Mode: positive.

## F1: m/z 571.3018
add_peak(86.1021, 112)
add_peak(110.0728, 98)
add_peak(129.1045, 160)
add_peak(136.0788, 101) C5H14NOS+
add_peak(156.0772, 99)
add_peak(183.1486, 94) C10H19N2O+
add_peak(185.1664, 123)
add_peak(201.1249, 95)
add_peak(215.1384, 94) C10H19N2O3+
add_peak(244.1646, 138)
add_peak(410.2674, 146) C23H38O6+•
add_peak(428.2797, 287) C26H38NO4+
add_peak(446.2897, 247) C26H40NO5+
add_peak(507.2929, 127)
add_peak(535.2798, 95)
add_peak(553.2930, 630) C28H45N2O7S+
add_peak(554.2964, 161)
add_peak(571.3030, 1000) precursor
Interpretation: Ion formula probably C28H47N2O8S+. Observed at 227 s.

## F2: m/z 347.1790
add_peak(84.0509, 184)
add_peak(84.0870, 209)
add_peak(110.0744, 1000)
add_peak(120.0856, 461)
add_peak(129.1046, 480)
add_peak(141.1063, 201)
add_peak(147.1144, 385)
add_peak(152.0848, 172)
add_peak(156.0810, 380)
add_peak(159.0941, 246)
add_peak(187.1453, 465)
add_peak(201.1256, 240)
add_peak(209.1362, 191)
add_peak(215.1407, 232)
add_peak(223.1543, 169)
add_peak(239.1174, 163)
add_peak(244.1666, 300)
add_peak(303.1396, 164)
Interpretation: By mass alone: 156.0810 C11H10N+. Observed at 228 s.

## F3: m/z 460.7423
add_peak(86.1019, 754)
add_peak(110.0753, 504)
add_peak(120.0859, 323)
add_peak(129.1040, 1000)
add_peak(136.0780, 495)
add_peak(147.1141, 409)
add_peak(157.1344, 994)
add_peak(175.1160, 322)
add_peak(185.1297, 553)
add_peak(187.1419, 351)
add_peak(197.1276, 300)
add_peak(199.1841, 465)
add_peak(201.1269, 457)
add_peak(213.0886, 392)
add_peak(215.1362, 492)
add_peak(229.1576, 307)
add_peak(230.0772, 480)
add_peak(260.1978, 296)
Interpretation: By mass alone: 157.1344 C8H17N2O+. Observed at 229 s.

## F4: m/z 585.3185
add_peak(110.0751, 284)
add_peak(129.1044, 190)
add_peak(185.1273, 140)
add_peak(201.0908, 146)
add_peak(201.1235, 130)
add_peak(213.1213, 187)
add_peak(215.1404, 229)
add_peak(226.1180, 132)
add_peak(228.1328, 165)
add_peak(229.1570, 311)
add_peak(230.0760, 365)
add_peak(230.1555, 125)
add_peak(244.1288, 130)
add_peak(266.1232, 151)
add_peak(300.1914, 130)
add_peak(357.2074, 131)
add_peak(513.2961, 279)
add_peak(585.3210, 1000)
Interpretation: Not annotated. Observed at 230 s.

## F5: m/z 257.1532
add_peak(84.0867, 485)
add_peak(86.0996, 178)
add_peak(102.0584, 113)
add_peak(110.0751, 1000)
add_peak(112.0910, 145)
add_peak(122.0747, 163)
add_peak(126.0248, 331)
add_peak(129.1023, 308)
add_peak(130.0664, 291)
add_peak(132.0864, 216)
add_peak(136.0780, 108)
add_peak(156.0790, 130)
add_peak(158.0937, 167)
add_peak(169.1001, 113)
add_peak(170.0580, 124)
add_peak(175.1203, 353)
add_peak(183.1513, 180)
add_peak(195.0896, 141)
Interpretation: Unassigned. Observed at 230 s.

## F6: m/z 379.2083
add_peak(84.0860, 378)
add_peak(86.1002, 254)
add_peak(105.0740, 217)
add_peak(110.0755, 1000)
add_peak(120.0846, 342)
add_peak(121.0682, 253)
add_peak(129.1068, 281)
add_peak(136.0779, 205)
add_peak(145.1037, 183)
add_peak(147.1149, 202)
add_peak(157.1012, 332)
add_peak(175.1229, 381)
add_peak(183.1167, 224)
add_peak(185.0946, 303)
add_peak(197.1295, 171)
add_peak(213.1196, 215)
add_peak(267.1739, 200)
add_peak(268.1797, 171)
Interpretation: Ion formula probably C21H31O6+. A better scan would help confirm this. Some main peaks are unassigned, so the spectrum may be mixed. Observed at 233 s.

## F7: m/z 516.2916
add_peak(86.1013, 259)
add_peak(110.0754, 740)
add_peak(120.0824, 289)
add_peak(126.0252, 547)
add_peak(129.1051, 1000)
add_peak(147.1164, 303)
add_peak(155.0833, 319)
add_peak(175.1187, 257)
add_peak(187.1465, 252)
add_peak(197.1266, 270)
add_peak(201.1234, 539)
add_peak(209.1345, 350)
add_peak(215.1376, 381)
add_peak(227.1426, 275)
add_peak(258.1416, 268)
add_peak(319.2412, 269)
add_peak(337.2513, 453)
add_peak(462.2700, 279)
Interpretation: By mass alone: 147.1164 C11H15+. Observed at 234 s.

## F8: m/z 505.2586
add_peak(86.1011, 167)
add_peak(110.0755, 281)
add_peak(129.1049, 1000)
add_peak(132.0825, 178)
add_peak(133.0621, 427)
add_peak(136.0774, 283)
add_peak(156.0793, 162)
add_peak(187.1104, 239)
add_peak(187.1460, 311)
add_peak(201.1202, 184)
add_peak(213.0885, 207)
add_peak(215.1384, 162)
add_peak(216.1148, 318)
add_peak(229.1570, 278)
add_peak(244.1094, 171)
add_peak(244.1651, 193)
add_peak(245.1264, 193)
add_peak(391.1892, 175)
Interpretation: Unknown. Observed at 234 s.

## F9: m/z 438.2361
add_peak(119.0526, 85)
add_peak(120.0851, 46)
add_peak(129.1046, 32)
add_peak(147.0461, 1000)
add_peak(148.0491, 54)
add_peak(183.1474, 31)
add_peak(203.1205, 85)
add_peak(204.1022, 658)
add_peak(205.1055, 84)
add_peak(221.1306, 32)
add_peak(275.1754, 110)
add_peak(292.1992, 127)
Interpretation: The ion is C25H32N3O4+. A better scan would help confirm this. Some main peaks are unassigned, so the spectrum may be mixed. Observed at 243 s.

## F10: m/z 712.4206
add_peak(126.0251, 109)
add_peak(155.0835, 157)
add_peak(227.1806, 81) C17H23+
add_peak(256.1291, 84) C11H18N3O4+
add_peak(284.1236, 560) C12H18N3O5+
add_peak(285.1223, 75)
add_peak(337.2442, 113) C14H33N4O5+
add_peak(369.2139, 173)
add_peak(379.1994, 75)
add_peak(397.2102, 417)
add_peak(398.1990, 151) C12H28N7O8+
add_peak(428.2536, 182)
add_peak(429.2505, 89)
add_peak(462.2602, 130) C24H36N3O6+
add_peak(468.2420, 143) C16H34N7O9+
add_peak(480.2843, 142)
add_peak(486.2525, 1000) C16H36N7O10+
add_peak(487.2585, 210)
Interpretation: Ion C33H58N7O10+, likely [M+H]+ of C33H57N7O10; structure open. Observed at 243 s.

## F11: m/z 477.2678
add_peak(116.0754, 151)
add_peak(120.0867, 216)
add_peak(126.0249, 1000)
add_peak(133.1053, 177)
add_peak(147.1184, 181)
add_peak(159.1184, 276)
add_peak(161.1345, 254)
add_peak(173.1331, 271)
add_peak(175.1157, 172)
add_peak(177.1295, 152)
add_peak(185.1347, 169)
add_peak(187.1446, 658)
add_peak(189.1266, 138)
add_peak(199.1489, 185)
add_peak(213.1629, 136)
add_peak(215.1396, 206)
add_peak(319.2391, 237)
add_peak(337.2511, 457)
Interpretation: The ion is C24H37N4O6+. A better scan would help confirm this. Observed at 245 s.

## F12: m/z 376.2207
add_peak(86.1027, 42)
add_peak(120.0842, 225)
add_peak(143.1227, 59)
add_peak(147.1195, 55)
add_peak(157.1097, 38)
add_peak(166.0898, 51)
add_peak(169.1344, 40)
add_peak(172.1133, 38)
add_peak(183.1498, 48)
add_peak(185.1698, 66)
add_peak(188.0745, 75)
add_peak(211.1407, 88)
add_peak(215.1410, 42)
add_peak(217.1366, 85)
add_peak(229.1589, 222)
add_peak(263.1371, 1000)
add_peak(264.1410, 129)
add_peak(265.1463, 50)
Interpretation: Ion formula probably C20H30N3O4+. Observed at 246 s.

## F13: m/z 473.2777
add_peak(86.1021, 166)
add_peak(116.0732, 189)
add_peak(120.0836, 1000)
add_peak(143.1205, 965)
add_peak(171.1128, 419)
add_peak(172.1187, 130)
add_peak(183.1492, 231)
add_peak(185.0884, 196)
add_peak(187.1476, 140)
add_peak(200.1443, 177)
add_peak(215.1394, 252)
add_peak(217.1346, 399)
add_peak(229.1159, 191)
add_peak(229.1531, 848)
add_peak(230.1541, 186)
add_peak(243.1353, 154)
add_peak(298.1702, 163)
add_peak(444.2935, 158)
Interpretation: No confident match or formula. Observed at 247 s.

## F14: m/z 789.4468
add_peak(120.0838, 237)
add_peak(126.0256, 194)
add_peak(171.1131, 272) C8H15N2O2+
add_peak(185.0953, 307) C11H11N3+•
add_peak(213.1612, 202)
add_peak(280.1610, 200)
add_peak(298.1757, 415) C14H24N3O4+
add_peak(318.1779, 236) C12H24N5O5+
add_peak(332.1597, 229)
add_peak(337.2479, 188)
add_peak(397.2411, 413)
add_peak(462.2654, 231) C29H36NO4+
add_peak(472.2740, 1000) C16H38N7O9+
add_peak(480.2728, 667)
add_peak(481.2731, 228) C17H37N8O8+
add_peak(597.3383, 281)
add_peak(615.3466, 212)
add_peak(789.4538, 300) precursor
Interpretation: Ion C38H61N8O10+, likely [M+H]+ of C38H60N8O10; structure open. Likely class: Polypeptides. Observed at 251 s.

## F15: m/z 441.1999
add_peak(117.0375, 45)
add_peak(145.0312, 352)
add_peak(146.0353, 41)
add_peak(149.0617, 63)
add_peak(177.0558, 1000) C10H9O3+ feruloyl acylium
add_peak(178.0582, 102)
add_peak(265.1553, 67) C14H21N2O3+ (piece *NCCCCNC(=O)C=Cc1ccc(O)c(OC)c1)
Interpretation: Likely Diferuloyl putrescine, COc1cc(C=CC(=O)NCCCCNC(=O)C=Cc2ccc(O)c(OC)c2)ccc1O (C24H28N2O6, [M+H]+). Likely class: Cinnamic acids and derivatives. A better scan would help confirm this. Observed at 253 s.
Candidates for C24H28N2O6 [M+H]+, with the chance of each: 78% Diferuloyl putrescine, COc1cc(C=CC(=O)NCCCCNC(=O)C=Cc2ccc(O)c(OC)c2)ccc1O; 22% none of these

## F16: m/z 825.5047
add_peak(203.1376, 39)
add_peak(227.1738, 150) C8H19N8+
add_peak(284.1231, 210)
add_peak(285.1276, 52)
add_peak(340.2579, 48)
add_peak(369.2120, 62) C16H33O9+
add_peak(397.2072, 215)
add_peak(468.2429, 31)
add_peak(480.2726, 85)
add_peak(486.1916, 41)
add_peak(486.2543, 1000)
add_peak(487.2549, 196)
add_peak(488.2584, 42)
add_peak(599.3389, 137)
add_peak(600.3439, 44)
add_peak(623.3754, 73)
add_peak(736.4600, 38)
add_peak(825.5101, 128) precursor
Interpretation: Ion formula probably C39H69N8O11+. Observed at 255 s.

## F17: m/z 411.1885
add_peak(117.0363, 76)
add_peak(119.0529, 79)
add_peak(145.0307, 495)
add_peak(146.0343, 60)
add_peak(147.0463, 440)
add_peak(149.0617, 64)
add_peak(177.0557, 1000) C10H9O3+ feruloyl acylium
add_peak(178.0589, 82)
add_peak(218.1148, 42)
add_peak(235.1438, 43) C13H19N2O2+ (piece *NCCCCNC(=O)C=Cc1ccc(O)cc1)
Interpretation: Likely COc1cc(C=CC(=O)NCCCCNC(=O)C=Cc2ccc(O)cc2)ccc1O (C23H26N2O5, [M+H]+). Likely class: Cinnamic acids and derivatives. A better scan would help confirm this. Observed at 257 s.
Candidates for C23H26N2O5 [M+H]+, with the chance of each: 74% COc1cc(C=CC(=O)NCCCCNC(=O)C=Cc2ccc(O)cc2)ccc1O; 26% none of these

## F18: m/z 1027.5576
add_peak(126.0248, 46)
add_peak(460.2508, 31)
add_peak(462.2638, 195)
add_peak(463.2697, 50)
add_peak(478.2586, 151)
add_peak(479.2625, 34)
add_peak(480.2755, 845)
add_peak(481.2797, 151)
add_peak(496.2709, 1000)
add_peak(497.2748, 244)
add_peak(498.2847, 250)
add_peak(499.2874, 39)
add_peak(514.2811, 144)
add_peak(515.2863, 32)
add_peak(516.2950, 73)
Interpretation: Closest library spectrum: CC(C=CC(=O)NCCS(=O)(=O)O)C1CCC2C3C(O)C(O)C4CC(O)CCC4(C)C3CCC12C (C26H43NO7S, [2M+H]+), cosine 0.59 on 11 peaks; too weak to name it. Observed at 258 s.

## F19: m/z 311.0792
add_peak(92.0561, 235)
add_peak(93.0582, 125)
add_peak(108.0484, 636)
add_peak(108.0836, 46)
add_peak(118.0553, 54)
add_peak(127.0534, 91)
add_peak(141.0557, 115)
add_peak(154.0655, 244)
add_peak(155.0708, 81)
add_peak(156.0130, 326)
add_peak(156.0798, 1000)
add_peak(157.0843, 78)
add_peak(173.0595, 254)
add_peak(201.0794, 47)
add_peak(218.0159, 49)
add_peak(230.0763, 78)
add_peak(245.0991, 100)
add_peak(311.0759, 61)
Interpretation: The ion is C12H15N4O4S+. A better scan would help confirm this. Observed at 258 s.

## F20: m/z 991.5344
add_peak(126.0266, 31)
add_peak(335.2351, 39)
add_peak(460.2519, 54) C26H38NO4S+
add_peak(462.2637, 44) C29H36NO4+
add_peak(464.2795, 137) C29H38NO4+
add_peak(465.2834, 44)
add_peak(478.2627, 278)
add_peak(479.2691, 54)
add_peak(480.2777, 90)
add_peak(481.2785, 57)
add_peak(496.2715, 1000)
add_peak(497.2767, 141)
add_peak(498.2821, 137)
add_peak(499.2881, 42)
Interpretation: Ion formula probably C52H83N2O12S2+. Another ion of the same compound would help confirm this. Observed at 260 s.

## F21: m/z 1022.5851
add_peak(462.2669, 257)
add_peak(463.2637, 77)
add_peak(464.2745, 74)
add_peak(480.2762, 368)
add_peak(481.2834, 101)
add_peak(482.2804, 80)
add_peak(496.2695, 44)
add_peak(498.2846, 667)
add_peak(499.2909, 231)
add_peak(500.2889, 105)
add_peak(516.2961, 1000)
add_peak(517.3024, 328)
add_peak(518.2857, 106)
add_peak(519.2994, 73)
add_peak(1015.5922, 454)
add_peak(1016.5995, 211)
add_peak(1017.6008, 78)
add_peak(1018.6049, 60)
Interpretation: Ion formula probably C52H90N2NaO12S2+. What was isolated is the M+1 isotope of that ion. Observed at 264 s.

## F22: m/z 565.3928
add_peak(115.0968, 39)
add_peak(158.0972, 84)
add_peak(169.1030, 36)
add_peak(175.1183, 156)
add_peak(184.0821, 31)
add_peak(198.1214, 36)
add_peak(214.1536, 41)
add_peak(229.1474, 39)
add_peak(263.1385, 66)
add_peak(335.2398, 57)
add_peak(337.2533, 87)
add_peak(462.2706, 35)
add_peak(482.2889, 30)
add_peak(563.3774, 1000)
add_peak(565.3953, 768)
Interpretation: The ion is C30H53N4O6+. A better scan would help confirm this. Observed at 270 s.

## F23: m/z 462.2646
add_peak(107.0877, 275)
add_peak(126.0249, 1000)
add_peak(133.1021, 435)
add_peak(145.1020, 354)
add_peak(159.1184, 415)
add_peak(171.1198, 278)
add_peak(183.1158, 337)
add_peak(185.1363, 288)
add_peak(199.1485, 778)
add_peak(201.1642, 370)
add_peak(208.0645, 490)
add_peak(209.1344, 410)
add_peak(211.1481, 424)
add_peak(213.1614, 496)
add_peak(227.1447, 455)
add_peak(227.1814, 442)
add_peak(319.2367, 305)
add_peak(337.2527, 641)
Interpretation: The ion is C26H40NO4S+. Another ion of the same compound would help confirm this. Observed at 271 s.

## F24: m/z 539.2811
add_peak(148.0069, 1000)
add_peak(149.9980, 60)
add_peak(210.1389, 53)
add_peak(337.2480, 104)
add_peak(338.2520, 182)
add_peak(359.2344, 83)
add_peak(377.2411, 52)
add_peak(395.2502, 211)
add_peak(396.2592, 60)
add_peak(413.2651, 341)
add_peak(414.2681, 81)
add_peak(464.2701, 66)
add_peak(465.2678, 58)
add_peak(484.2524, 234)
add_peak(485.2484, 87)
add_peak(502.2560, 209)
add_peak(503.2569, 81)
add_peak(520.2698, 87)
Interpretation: [M+Na]+ of C26H45NO7S; probably Taurocholic acid, CC(CCC(=O)NCCS(=O)(=O)O)C1CCC2C3C(O)CC4CC(O)CCC4(C)C3CC(O)C12C or a near isomer. What was isolated is the M+1 isotope of that ion. Observed at 275 s.

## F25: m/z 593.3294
add_peak(122.0949, 45)
add_peak(129.1080, 84)
add_peak(213.1611, 61) C11H21N2O2+
add_peak(215.1323, 69)
add_peak(263.1434, 63) C19H19O+
add_peak(285.1577, 71)
add_peak(325.1848, 58)
add_peak(340.2236, 61) C17H30N3O4+
add_peak(343.1649, 490) C19H23N2O4+
add_peak(344.1720, 1000) C19H24N2O4+•
add_peak(345.1765, 161)
add_peak(462.2672, 74)
add_peak(464.2648, 51)
add_peak(468.2432, 159) C30H32N2O3+•
add_peak(469.2539, 175)
add_peak(470.2559, 101) C27H36NO6+
add_peak(591.3195, 56)
add_peak(593.3318, 134) precursor
Interpretation: Ion formula probably C33H45N4O6+. Likely class: Tetrapyrroles and derivatives. Observed at 277 s.
Candidates for C33H44N4O6 [M+H]+, with the chance of each: 47% Urobilinogen, CCC1=C(C)C(Cc2[nH]c(Cc3[nH]c(CC4NC(=O)C(C)=C4CC)c(C)c3CCC(=O)O)c(CCC(=O)O)c2C)NC1=O; 53% none of these

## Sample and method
Source: Mus musculus
MS platform: maXis 4G
Preparation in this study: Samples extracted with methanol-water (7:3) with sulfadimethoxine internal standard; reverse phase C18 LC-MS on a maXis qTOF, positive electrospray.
Sample: treatment: taurocholic acid gavage; extract: methanol-water (7:3); material: jejunum
Project: Bile acids gavage experiment
